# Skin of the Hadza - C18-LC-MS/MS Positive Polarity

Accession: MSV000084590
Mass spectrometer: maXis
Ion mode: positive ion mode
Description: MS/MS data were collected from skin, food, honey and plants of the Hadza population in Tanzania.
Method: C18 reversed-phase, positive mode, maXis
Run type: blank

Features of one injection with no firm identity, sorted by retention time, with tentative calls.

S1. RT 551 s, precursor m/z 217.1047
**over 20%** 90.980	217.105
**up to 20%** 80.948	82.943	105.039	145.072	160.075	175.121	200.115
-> Reads as inorganic or metal-containing ion. A better scan would help confirm this. Estimated probability 0.74.

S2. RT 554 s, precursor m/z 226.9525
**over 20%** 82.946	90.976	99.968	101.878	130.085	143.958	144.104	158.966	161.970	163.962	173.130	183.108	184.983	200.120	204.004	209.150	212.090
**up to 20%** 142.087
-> Reads as inorganic or metal-containing ion. A better scan would help confirm this. Estimated probability 0.78.

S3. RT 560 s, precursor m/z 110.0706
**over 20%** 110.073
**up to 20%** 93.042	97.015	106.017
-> Ion formula probably C5H8N3+. A better scan would help confirm this.

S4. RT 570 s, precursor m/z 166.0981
**over 20%** 124.087 [C6H10N3+ (C2H2O lost)]	166.099 [precursor]
**up to 20%** 83.058	98.918	107.064	107.967	109.079	123.040	123.091 [C7H11N2+ (HNCO lost)]	125.071 [C6H9N2O+ (C2H3N lost)]	126.122	127.001	148.103	149.070	151.955	155.842
-> Likely formula C8H11N3O ([M+H]+, ion C8H12N3O+). A better scan would help confirm this. Estimated probability 0.83.
Chance of each structure for C8H11N3O [M+H]+: N-(2,5-dimethylpyrimidin-4-yl)acetamide, CC(=O)Nc1nc(C)ncc1C (in silico), p=0.08 | CC(=O)Nc1cnc(C)nc1C (in silico), p=0.04 | CC(=O)Nc1nc(C)cnc1C (in silico), p=0.03 | something else, p=0.85

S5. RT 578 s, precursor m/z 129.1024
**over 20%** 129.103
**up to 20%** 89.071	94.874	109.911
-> Likely formula C6H12N2O ([M+H]+, ion C6H13N2O+).

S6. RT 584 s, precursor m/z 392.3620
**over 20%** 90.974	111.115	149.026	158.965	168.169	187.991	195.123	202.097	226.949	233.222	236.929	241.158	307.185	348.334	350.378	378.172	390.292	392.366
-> No confident match or formula.

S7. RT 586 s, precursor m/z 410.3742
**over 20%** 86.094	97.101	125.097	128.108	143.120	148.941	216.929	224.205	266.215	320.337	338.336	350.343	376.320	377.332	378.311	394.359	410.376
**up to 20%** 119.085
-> Small ions: 128.108 C7H14NO+, 97.101 C7H13+.

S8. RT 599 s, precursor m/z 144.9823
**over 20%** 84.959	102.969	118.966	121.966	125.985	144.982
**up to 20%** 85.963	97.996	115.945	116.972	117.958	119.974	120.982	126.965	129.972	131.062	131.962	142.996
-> Reads as inorganic or metal-containing ion. A better scan would help confirm this. Estimated probability 0.75.

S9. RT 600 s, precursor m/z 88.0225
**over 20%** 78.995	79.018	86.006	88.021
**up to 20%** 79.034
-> Composition C3H6NS+; not identified further. A better scan would help confirm this.
